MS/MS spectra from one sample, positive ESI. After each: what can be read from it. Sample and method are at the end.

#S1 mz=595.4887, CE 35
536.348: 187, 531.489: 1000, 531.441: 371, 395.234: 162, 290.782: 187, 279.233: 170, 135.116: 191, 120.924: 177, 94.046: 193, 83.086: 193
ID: Small ions: 135.116 C10H15+, 83.086 C6H11+. No confident formula. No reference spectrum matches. The spectrum may be mixed. It comes off at 3.8 min.

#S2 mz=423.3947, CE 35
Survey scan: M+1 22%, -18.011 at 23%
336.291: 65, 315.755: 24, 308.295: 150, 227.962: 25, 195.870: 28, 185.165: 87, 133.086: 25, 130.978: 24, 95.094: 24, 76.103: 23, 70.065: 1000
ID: Tentative formulas, best first: C26H51N2O2+ 0.88. Assuming C26H51N2O2+: fragments: 336.291 C21H38NO2+, 308.295 C20H38NO+, 185.165 C10H21N2O+, 70.065 C4H8N+. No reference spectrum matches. It comes off at 3.7 min.

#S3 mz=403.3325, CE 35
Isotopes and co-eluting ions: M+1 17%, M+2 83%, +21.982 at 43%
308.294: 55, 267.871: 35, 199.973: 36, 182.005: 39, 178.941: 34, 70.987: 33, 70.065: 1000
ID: Tentative formulas, best first: C25H43N2O2+ 0.54. The first would be C25H42N2O2 as [M+H]+. Assuming C25H43N2O2+: peaks explained: 308.294 C20H38NO+, 70.065 C4H8N+. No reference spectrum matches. It comes off at 3.6 min.

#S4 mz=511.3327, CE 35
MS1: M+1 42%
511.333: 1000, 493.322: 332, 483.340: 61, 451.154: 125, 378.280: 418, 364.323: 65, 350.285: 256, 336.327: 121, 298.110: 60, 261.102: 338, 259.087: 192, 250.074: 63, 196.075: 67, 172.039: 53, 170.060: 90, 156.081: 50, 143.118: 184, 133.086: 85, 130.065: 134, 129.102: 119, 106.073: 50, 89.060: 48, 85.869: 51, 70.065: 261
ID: Neutral losses: H2O to 493.322. Small ions: 156.081 C11H10N+, 143.118 C7H15N2O+, 130.065 C9H8N+, 129.102 C6H13N2O+, 89.060 C4H9O2+, 70.065 C4H8N+. No confident formula. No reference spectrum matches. It comes off at 3.4 min.

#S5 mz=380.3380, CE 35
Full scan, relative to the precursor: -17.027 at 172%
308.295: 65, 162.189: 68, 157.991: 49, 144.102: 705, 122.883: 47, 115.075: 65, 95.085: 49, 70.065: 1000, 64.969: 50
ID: Small ions: 144.102 C7H14NO2+, 115.075 C6H11O2+, 70.065 C4H8N+. No confident formula. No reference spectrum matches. It comes off at 3.6 min.

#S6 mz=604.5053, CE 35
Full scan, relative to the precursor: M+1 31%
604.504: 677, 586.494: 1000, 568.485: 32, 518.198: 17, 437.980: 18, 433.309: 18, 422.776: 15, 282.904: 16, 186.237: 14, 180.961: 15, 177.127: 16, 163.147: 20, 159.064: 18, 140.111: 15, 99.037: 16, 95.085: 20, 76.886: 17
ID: Neutral losses: H2O to 586.494. Tentative formulas, best first: C36H66N3O4+ 0.64; C34H71NO5P+ 0.30. The first would be C36H65N3O4 as [M+H]+. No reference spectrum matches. It comes off at 3.7 min.

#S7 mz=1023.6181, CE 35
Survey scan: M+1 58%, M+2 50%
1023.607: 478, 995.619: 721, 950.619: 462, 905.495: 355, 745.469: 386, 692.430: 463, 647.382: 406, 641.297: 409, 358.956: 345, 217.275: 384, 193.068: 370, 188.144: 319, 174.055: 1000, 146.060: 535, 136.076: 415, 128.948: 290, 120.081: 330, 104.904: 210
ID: Neutral losses: CO to 995.619. Small ions: 136.076 C8H10NO+, 120.081 C8H10N+. No confident formula. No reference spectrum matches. It comes off at 3.7 min.

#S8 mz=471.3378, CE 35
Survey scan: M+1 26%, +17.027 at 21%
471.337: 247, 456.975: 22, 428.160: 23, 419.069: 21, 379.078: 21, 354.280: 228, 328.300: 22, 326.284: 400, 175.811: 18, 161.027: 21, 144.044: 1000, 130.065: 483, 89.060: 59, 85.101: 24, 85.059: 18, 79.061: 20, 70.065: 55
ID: Tentative formulas, best first: C24H47N4O3S+ 0.64. The first would be C24H46N4O3S as [M+H]+. Assuming C24H47N4O3S+: fragment formulas: 326.284 C23H36N+, 144.044 C9H6NO+, 130.065 C9H8N+, 70.065 C4H8N+. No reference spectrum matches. It comes off at 3.5 min.

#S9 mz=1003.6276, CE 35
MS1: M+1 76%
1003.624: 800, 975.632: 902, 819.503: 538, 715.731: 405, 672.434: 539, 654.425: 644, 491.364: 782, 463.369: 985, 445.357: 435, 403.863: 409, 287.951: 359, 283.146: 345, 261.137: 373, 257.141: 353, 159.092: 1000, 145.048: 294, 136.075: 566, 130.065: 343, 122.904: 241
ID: Neutral losses: CO to 975.632. Small ions: 159.092 C10H11N2+, 136.075 C8H10NO+, 130.065 C9H8N+. No confident formula. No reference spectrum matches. It comes off at 3.6 min.

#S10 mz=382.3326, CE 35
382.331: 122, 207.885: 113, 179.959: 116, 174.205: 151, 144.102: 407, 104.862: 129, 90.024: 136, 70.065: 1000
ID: Small ions: 144.102 C7H14NO2+, 70.065 C4H8N+. Tentative formulas, best first: C23H44NO3+ 0.27. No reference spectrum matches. It comes off at 3.6 min.

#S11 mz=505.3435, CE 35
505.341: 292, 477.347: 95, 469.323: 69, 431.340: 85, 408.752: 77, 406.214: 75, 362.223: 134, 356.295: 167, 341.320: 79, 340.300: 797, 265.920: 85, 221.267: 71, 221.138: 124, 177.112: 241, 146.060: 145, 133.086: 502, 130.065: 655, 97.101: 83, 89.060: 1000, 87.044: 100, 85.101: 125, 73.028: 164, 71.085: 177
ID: Small ions: 130.065 C9H8N+, 97.101 C7H13+, 89.060 C4H9O2+, 87.044 C4H7O2+, 85.101 C6H13+, 73.028 C3H5O2+, 71.085 C5H11+. No confident formula. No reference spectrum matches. The spectrum may be mixed. It comes off at 3.6 min.

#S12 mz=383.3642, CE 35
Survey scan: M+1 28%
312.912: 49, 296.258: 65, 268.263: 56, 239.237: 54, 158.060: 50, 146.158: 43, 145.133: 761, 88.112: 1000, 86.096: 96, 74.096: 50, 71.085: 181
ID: Tentative formulas, best first: C23H47N2O2+ 0.54. The first would be C23H46N2O2 as [M+H]+. Assuming C23H47N2O2+: fragments: 296.258 C18H34NO2+, 268.263 C17H34NO+, 239.237 C16H31O+, 145.133 C7H17N2O+, 88.112 C5H14N+, 86.096 C5H12N+, 74.096 C4H12N+, 71.085 C5H11+. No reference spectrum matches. It comes off at 3.5 min.

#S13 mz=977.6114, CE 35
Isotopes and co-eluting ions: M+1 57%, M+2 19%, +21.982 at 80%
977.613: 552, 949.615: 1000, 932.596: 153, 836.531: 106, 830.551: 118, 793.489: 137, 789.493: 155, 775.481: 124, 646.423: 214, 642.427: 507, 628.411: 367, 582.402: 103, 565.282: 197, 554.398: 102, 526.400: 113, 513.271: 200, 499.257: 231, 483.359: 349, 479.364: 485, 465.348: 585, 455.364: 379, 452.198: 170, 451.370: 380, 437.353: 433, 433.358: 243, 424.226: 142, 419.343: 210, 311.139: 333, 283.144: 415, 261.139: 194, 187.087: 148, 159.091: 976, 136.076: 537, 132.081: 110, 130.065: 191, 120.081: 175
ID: Neutral losses: CO to 949.615. Small ions: 159.091 C10H11N2+, 136.076 C8H10NO+, 132.081 C9H10N+, 130.065 C9H8N+, 120.081 C8H10N+. No confident formula. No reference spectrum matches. It comes off at 3.8 min.

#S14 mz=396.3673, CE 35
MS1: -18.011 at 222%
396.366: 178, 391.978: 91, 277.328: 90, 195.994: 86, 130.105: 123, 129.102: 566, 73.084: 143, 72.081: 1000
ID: Small ions: 129.102 C6H13N2O+, 72.081 C4H10N+. No confident formula. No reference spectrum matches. It comes off at 3.7 min.

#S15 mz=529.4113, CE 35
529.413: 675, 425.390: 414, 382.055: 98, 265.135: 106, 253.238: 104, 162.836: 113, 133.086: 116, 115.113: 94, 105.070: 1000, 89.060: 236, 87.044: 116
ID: Small ions: 105.070 C8H9+, 89.060 C4H9O2+, 87.044 C4H7O2+. No confident formula. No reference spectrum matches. It comes off at 3.2 min.

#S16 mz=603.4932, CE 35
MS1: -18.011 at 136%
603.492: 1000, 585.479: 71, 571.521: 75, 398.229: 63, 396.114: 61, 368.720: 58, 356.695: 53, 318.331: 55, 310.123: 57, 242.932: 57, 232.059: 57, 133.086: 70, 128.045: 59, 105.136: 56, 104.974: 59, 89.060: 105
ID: Ion formula probably C36H64N3O4+. The selected precursor is its M+1 isotope peak. It comes off at 3.7 min.

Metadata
Source: Homo sapiens
MS platform: Obitrap ID-X Tribrid
Study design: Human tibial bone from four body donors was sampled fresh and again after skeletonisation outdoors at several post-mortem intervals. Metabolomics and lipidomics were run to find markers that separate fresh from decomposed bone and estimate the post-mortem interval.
Clinical group: deceased body donor
Decomposition stage: Skeletonised
Method: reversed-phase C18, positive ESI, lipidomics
Time: 834 days post-mortem
Material: tibial bone
Dataset: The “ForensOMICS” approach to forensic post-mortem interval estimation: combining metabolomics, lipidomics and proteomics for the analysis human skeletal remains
